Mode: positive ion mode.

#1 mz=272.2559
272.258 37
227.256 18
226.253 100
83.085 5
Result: [M+H]+ of C16H33NO2; a weak lead is 2-aminohexadecanoic acid, CCCCCCCCCCCCCCC(N)C(=O)O or something close to it. Likely class: Carboxylic acids and derivatives. (p = 0.53). It comes off at 10.7 min.
Assigned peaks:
272.258 precursor
226.253 C15H32N+ loss of CH2O2
83.085 C6H11+
Ranked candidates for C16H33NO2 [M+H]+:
2-aminohexadecanoic acid, CCCCCCCCCCCCCCC(N)C(=O)O (53%)
none of these (47%)

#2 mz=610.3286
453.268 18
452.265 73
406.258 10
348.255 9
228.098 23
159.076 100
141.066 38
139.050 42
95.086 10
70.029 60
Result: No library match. Ranked ion formulas (unconfirmed): C30H48N3O10+ (score 0.54, explains 92%). Under C30H48N3O10+: assigned ions: 406.258 C23H36NO5+, 228.098 C9H14N3O4+, 159.076 C6H11N2O3+, 141.066 C6H9N2O2+, 139.050 C6H7N2O2+, 95.086 C7H11+, 70.029 C3H4NO+. It comes off at 10.8 min.

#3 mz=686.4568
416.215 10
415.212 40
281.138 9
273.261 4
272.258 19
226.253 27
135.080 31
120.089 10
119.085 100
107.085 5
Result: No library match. No formula scored well. By mass alone: 135.080 C9H11O+, 119.085 C9H11+. It comes off at 10.7 min.

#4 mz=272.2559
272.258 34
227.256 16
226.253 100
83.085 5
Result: [M+H]+ of C16H33NO2; a weak lead is 2-aminohexadecanoic acid, CCCCCCCCCCCCCCC(N)C(=O)O or something close to it. Likely class: Carboxylic acids and derivatives. (p = 0.53). It comes off at 10.7 min.
Assigned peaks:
272.258 precursor
226.253 C15H32N+ loss of CH2O2
83.085 C6H11+
Ranked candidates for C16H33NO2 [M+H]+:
2-aminohexadecanoic acid, CCCCCCCCCCCCCCC(N)C(=O)O (53%)
none of these (47%)

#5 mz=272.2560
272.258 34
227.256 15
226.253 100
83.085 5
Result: [M+H]+ of C16H33NO2; a weak lead is 2-aminohexadecanoic acid, CCCCCCCCCCCCCCC(N)C(=O)O or something close to it. Likely class: Carboxylic acids and derivatives. (p = 0.53). It comes off at 10.4 min.
Assigned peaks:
272.258 precursor
226.253 C15H32N+ loss of CH2O2
83.085 C6H11+
Ranked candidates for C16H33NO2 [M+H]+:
2-aminohexadecanoic acid, CCCCCCCCCCCCCCC(N)C(=O)O (53%)
none of these (47%)

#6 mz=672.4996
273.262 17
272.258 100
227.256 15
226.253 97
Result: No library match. Ranked ion formulas (unconfirmed): C37H70NO9+ (score 0.33, explains 71%). It comes off at 10.4 min.

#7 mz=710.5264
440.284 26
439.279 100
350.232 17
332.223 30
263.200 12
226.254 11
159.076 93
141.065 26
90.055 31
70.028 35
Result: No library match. No formula scored well. By mass alone: 159.076 C6H11N2O3+, 141.065 C6H9N2O2+, 90.055 C3H8NO2+, 70.028 C3H4NO+. It comes off at 10.7 min.

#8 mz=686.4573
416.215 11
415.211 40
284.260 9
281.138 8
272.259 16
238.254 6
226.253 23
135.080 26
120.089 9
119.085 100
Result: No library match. No formula scored well. By mass alone: 135.080 C9H11O+, 119.085 C9H11+. It comes off at 10.5 min.

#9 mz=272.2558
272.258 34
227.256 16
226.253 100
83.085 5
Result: [M+H]+ of C16H33NO2; a weak lead is 2-aminohexadecanoic acid, CCCCCCCCCCCCCCC(N)C(=O)O or something close to it. Likely class: Carboxylic acids and derivatives. (p = 0.53). It comes off at 10.7 min.
Assigned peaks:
272.258 precursor
226.253 C15H32N+ loss of CH2O2
83.085 C6H11+
Ranked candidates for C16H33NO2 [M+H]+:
2-aminohexadecanoic acid, CCCCCCCCCCCCCCC(N)C(=O)O (53%)
none of these (47%)

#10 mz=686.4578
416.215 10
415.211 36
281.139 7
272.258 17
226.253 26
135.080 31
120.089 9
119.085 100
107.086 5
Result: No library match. No formula scored well. By mass alone: 135.080 C9H11O+, 119.085 C9H11+, 107.086 C8H11+. It comes off at 10.7 min.

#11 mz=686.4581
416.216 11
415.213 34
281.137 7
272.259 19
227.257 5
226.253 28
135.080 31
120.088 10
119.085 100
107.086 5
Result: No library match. No formula scored well. By mass alone: 135.080 C9H11O+, 119.085 C9H11+, 107.086 C8H11+. It comes off at 10.8 min.

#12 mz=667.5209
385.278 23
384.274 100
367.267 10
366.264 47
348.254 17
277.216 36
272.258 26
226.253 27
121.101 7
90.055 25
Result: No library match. No formula scored well. By mass alone: 121.101 C9H13+, 90.055 C3H8NO2+. It comes off at 10.4 min.

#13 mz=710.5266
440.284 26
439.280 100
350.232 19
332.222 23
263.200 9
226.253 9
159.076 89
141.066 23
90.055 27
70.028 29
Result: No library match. No formula scored well. By mass alone: 159.076 C6H11N2O3+, 141.066 C6H9N2O2+, 90.055 C3H8NO2+, 70.028 C3H4NO+. It comes off at 10.6 min.

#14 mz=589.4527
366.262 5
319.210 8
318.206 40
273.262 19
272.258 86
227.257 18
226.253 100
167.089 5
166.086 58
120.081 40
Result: Ion C35H61N2O5+, likely [M+H]+ of C35H60N2O5; structure open. (p = 0.75). It comes off at 10.6 min.
Assigned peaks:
366.262 C21H36NO4+
318.206 C19H28NO3+
272.258 C16H34NO2+
226.253 C15H32N+
166.086 C9H12NO2+
120.081 C8H10N+

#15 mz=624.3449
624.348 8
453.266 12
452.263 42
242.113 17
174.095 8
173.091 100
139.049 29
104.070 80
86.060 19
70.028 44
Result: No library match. No formula scored well. By mass alone: 173.091 C7H13N2O3+, 139.049 C6H7N2O2+, 104.070 C4H10NO2+, 86.060 C4H8NO+, 70.028 C3H4NO+. It comes off at 10.8 min.

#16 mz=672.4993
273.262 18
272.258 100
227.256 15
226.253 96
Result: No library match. Ranked ion formulas (unconfirmed): C37H70NO9+ (score 0.45, explains 69%). It comes off at 10.5 min.

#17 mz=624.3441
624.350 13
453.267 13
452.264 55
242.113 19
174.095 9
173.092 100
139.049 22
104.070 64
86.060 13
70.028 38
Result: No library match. Ranked ion formulas (unconfirmed): C31H50N3O10+ (score 0.39, explains 87%). By mass alone: 173.092 C7H13N2O3+, 139.049 C6H7N2O2+, 104.070 C4H10NO2+, 86.060 C4H8NO+, 70.028 C3H4NO+. It comes off at 10.8 min.

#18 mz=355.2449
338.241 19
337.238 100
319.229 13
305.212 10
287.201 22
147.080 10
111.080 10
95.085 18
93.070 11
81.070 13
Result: Ion C20H35O5+, likely [M+H]+ of C20H34O5; structure open. It comes off at 10.4 min.

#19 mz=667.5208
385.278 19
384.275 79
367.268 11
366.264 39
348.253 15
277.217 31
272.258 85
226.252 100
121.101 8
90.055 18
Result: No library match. No formula scored well. By mass alone: 121.101 C9H13+, 90.055 C3H8NO2+. It comes off at 10.4 min.

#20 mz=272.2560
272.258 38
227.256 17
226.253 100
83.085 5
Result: [M+H]+ of C16H33NO2; a weak lead is 2-aminohexadecanoic acid, CCCCCCCCCCCCCCC(N)C(=O)O or something close to it. Likely class: Carboxylic acids and derivatives. (p = 0.53). It comes off at 10.4 min.
Assigned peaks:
272.258 precursor
226.253 C15H32N+ loss of CH2O2
83.085 C6H11+
Ranked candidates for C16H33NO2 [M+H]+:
2-aminohexadecanoic acid, CCCCCCCCCCCCCCC(N)C(=O)O (53%)
none of these (47%)

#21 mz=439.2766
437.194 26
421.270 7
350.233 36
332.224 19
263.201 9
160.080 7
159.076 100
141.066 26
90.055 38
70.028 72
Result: Tentative composition C23H39N2O6+. (p = 0.88). It comes off at 10.7 min.
Assigned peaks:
421.270 C23H37N2O5+ loss of H2O
159.076 C6H11N2O3+
141.066 C6H9N2O2+
90.055 C3H8NO2+
70.028 C3H4NO+

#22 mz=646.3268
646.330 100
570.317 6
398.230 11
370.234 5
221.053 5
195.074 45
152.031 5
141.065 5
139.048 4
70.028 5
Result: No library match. No formula scored well. By mass alone: 141.065 C6H9N2O2+, 70.028 C3H4NO+. It comes off at 10.8 min.

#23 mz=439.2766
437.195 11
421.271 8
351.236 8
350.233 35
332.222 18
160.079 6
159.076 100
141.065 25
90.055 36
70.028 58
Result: Tentative composition C23H39N2O6+. (p = 0.88). It comes off at 10.7 min.
Assigned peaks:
350.233 C20H32NO4+ loss of C3H7NO2
159.076 C6H11N2O3+
141.065 C6H9N2O2+
90.055 C3H8NO2+
70.028 C3H4NO+

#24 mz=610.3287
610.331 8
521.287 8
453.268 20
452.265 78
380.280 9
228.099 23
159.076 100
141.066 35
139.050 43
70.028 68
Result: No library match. No formula scored well. By mass alone: 159.076 C6H11N2O3+, 141.066 C6H9N2O2+, 70.028 C3H4NO+. It comes off at 10.7 min.

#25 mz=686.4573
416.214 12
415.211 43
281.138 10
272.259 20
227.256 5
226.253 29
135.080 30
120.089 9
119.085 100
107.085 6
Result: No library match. No formula scored well. By mass alone: 135.080 C9H11O+, 119.085 C9H11+, 107.085 C8H11+. It comes off at 10.5 min.

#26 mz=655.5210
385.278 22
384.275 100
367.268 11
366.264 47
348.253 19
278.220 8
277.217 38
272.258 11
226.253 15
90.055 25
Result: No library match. No formula scored well. By mass alone: 90.055 C3H8NO2+. It comes off at 10.5 min.

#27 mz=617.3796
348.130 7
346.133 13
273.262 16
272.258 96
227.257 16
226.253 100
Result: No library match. Ranked ion formulas (unconfirmed): C40H49N4O2+ (score 0.16, explains 70%). It comes off at 10.5 min.

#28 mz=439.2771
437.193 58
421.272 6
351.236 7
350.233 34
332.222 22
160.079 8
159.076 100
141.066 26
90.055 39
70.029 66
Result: Tentative composition C23H39N2O6+. (p = 0.88). It comes off at 10.7 min.
Assigned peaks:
350.233 C20H32NO4+ loss of C3H7NO2
332.222 C20H30NO3+
159.076 C6H11N2O3+
141.066 C6H9N2O2+
90.055 C3H8NO2+
70.029 C3H4NO+

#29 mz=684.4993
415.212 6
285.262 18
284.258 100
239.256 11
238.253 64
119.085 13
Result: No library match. Ranked ion formulas (unconfirmed): C38H70NO9+ (score 0.67, explains 73%). The first would be C38H69NO9 as [M+H]+. Under C38H70NO9+: peaks explained: 284.258 C17H34NO2+, 238.253 C16H32N+, 119.085 C9H11+. It comes off at 10.4 min.

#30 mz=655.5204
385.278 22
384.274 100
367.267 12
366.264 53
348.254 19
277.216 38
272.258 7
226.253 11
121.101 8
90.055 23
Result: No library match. No formula scored well. By mass alone: 121.101 C9H13+, 90.055 C3H8NO2+. It comes off at 10.5 min.

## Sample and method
Source: Burkholderia
Mass spectrometer: impact
Preparation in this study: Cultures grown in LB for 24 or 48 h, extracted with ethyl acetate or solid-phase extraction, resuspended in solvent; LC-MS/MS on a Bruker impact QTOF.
Extract: ethyl acetate
Genotype: hmgA variant
Time: 48 h
Medium: LB
Strain: Burkholderia cenocepacia J2315 hmgA variant
Dataset: Burkholderia trimethoprim LB
